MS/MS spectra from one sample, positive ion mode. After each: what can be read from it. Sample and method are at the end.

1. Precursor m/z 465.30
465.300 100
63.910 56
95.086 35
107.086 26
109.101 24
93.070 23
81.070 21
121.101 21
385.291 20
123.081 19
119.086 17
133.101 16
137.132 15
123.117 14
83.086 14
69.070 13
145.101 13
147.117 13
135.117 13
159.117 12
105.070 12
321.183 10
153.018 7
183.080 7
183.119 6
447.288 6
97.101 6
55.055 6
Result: By mass alone: 159.117 C12H15+, 147.117 C11H15+, 145.101 C11H13+, 137.132 C10H17+, 135.117 C10H15+, 123.117 C9H15+, 123.081 C8H11O+, 119.086 C9H11+, 109.101 C8H13+, 107.086 C8H11+, 105.070 C8H9+, 97.101 C7H13+, 95.086 C7H11+, 93.070 C7H9+, 83.086 C6H11+, 81.070 C6H9+, 69.070 C5H9+, 55.055 C4H7+. Retention time: 311 s.

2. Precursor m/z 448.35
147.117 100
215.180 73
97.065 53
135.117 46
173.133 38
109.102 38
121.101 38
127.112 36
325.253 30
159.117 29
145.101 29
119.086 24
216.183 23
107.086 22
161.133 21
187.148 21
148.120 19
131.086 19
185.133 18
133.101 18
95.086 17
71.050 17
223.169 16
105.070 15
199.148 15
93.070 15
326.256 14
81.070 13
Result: Best ion formula, uncertain: C28H47O4+. The selected precursor is its M+1 isotope peak. (p = 0.88). Retention time: 317 s.

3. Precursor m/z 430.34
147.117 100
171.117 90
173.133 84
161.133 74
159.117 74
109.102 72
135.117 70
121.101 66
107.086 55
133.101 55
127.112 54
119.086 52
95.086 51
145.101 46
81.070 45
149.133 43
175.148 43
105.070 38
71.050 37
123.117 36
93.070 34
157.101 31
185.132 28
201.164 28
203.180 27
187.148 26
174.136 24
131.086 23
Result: Best ion formula, uncertain: C28H45O3+. The selected precursor is its M+1 isotope peak. (p = 0.69). Retention time: 318 s.

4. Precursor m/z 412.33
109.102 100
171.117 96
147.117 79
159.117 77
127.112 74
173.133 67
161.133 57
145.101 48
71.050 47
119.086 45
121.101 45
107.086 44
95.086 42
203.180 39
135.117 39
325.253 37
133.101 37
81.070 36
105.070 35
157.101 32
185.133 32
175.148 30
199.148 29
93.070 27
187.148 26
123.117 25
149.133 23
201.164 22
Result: Best ion formula, uncertain: C28H43O2+. The selected precursor is its M+1 isotope peak. (p = 0.87). Retention time: 319 s.

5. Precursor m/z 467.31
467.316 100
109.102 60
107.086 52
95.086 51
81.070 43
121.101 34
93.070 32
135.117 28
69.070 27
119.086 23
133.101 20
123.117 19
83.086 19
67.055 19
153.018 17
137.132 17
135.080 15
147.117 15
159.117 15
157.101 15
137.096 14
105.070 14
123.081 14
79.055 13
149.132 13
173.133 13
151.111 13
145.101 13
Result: By mass alone: 173.133 C13H17+, 159.117 C12H15+, 157.101 C12H13+, 149.132 C11H17+, 147.117 C11H15+, 145.101 C11H13+, 137.132 C10H17+, 137.096 C9H13O+, 135.117 C10H15+, 123.117 C9H15+, 123.081 C8H11O+, 119.086 C9H11+, 109.102 C8H13+, 107.086 C8H11+, 105.070 C8H9+, 95.086 C7H11+, 93.070 C7H9+, 83.086 C6H11+, 81.070 C6H9+, 79.055 C6H7+, 69.070 C5H9+, 67.055 C5H7+. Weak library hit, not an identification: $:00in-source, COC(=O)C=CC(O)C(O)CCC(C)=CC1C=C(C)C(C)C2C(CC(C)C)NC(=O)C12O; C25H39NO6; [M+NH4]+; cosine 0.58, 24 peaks. Retention time: 337 s.

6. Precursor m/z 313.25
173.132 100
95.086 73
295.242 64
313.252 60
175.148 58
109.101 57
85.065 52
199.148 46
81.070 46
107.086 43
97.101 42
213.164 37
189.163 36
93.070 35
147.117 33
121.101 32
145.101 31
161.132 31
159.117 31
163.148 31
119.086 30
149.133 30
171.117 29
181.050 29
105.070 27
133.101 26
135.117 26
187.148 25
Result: By mass alone: 163.148 C12H19+, 149.133 C11H17+, 147.117 C11H15+, 135.117 C10H15+, 119.086 C9H11+, 109.101 C8H13+, 107.086 C8H11+, 105.070 C8H9+, 97.101 C7H13+, 95.086 C7H11+, 93.070 C7H9+, 85.065 C5H9O+, 81.070 C6H9+. Retention time: 338 s.

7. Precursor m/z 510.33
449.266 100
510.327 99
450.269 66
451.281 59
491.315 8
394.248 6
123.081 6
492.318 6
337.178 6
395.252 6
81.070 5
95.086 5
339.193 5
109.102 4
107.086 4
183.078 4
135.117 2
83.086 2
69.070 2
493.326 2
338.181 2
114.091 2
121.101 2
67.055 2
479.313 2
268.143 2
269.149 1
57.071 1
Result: By mass alone: 123.081 C8H11O+, 95.086 C7H11+, 81.070 C6H9+. Retention time: 340 s.

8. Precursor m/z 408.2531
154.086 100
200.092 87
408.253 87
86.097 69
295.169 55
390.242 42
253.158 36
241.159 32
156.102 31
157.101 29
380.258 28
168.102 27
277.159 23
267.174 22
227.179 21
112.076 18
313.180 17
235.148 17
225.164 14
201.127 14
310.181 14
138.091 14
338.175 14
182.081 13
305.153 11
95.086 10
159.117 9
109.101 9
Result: By mass alone: 157.101 C12H13+, 112.076 C6H10NO+, 109.101 C8H13+, 95.086 C7H11+, 86.097 C5H12N+. Often a marker: 86.097 (leucine or isoleucine immonium); isomers are possible. Retention time: 341 s.

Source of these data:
Organism or sample type: Euphorbiaceae
MS platform: Q-Exactive Plus
Preparation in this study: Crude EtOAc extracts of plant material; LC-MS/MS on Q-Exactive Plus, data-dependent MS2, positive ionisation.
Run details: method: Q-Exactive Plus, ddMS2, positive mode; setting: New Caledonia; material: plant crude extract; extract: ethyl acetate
Data set: New Caledonian Euphorbiaceae part2
